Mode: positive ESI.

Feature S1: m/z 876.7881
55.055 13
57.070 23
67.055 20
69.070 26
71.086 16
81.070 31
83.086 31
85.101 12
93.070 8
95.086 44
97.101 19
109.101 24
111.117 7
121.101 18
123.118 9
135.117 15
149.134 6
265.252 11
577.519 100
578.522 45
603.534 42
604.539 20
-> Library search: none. Formula: undetermined. Low-mass fragments fit 135.117 C10H15+, 121.101 C9H13+, 111.117 C8H15+, 109.101 C8H13+, 97.101 C7H13+, 95.086 C7H11+, 93.070 C7H9+, 85.101 C6H13+, 83.086 C6H11+, 81.070 C6H9+, 71.086 C5H11+, 69.070 C5H9+, 67.055 C5H7+, 57.070 C4H9+, 55.055 C4H7+. RT = 7.6 min

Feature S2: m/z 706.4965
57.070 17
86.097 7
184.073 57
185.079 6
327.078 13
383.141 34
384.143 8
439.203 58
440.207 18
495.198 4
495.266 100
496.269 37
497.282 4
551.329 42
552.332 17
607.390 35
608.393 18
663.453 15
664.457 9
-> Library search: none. Formula: undetermined. Low-mass fragments fit 86.097 C5H12N+, 57.070 C4H9+. RT = 7.7 min

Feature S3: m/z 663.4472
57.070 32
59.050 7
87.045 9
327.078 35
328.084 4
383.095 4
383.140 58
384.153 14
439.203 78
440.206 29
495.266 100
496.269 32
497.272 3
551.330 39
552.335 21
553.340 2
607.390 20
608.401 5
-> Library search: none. Formula: undetermined. Low-mass fragments fit 87.045 C4H7O2+, 59.050 C3H7O+, 57.070 C4H9+. RT = 7.7 min

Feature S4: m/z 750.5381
67.055 52 C5H7+
69.070 23 C5H9+
79.054 36 C6H7+
81.070 61 C6H9+
91.054 37 C7H7+
93.070 45 C7H9+
95.086 51 C7H11+
105.070 27 C8H9+
107.086 26 C8H11+
109.101 23 C8H13+
119.086 34 C9H11+
121.101 28 C9H13+
131.086 19 C10H11+
133.101 19 C10H13+
184.074 80 C5H15NO4P+
266.284 18 C18H36N+
361.274 56 C23H37O3+
364.261 43 C18H39NO4P+
386.277 19
387.289 100 C25H39O3+
388.293 28
390.276 20 C20H41NO4P+
-> Best ion formula, uncertain: C43H77NO7P+. This scan alone may not settle the call. Confidence 0.75. RT = 7.7 min

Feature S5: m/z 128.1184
58.066 4 C3H8N+ loss of C3H6N2
59.061 34 C2H7N2+ loss of C4H7N
59.931 15
60.045 16
70.065 47 C4H8N+ loss of C2H6N2
83.060 11 C4H7N2+ loss of C2H7N
84.081 4
85.007 7
85.040 21
85.076 31 C4H9N2+ loss of C2H5N
86.006 12
86.060 4
86.941 8
87.055 4
104.952 13
111.092 100 C6H11N2+ loss of NH3
111.969 4
112.095 8
112.967 6
116.972 14
118.968 27
128.118 11 C6H14N3+ precursor
-> Ion C6H14N3+, likely [M+H]+ of C6H13N3; structure open. This scan alone may not settle the call. Confidence 0.71. RT = 7.7 min

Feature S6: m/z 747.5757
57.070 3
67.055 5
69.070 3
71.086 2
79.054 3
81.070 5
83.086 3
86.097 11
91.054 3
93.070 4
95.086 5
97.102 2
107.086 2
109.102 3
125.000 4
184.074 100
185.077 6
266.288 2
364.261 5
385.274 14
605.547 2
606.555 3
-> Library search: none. Formula: undetermined. Low-mass fragments fit 95.086 C7H11+, 86.097 C5H12N+, 81.070 C6H9+, 67.055 C5H7+. RT = 7.8 min

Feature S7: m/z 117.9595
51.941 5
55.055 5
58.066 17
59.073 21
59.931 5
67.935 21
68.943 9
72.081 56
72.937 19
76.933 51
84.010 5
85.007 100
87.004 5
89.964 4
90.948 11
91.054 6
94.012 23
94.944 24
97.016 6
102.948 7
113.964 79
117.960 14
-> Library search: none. Formula: undetermined. Precursor loses HCN to 90.948, CH3NO to 72.937. RT = 7.9 min

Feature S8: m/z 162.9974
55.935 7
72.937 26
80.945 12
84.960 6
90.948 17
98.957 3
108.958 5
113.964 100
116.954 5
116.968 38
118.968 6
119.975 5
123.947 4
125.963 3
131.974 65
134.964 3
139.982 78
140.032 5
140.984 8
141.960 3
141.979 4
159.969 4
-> Likely inorganic or metal-containing ion. Confidence 0.80. RT = 8.0 min

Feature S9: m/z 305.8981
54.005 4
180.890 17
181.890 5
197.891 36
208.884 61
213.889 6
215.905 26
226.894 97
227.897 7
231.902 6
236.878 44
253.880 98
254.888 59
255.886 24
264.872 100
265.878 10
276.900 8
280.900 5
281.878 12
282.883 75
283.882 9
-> Likely inorganic or metal-containing ion. Confidence 0.80. RT = 8.3 min

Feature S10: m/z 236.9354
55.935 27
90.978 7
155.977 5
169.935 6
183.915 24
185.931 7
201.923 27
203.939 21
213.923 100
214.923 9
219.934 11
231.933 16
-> Likely inorganic or metal-containing ion. Confidence 0.80. RT = 8.5 min

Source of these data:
Sample origin: Mus musculus
MS platform: Q-Exactive
Study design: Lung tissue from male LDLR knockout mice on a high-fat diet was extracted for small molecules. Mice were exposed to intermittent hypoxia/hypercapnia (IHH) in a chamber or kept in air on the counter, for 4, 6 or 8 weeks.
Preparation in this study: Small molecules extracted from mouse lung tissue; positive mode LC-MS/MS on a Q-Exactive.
Setting: On counter
Time: 8 weeks
Medium: high-fat diet
Latitude and longitude as deposited: 32.84 N, 117.26 W
Genotype: LDLR knockout
Treatment: air control
Method: positive mode LC-MS/MS, Q-Exactive
Material: lung tissue
Data set: Mouse Lung Tissue Extract
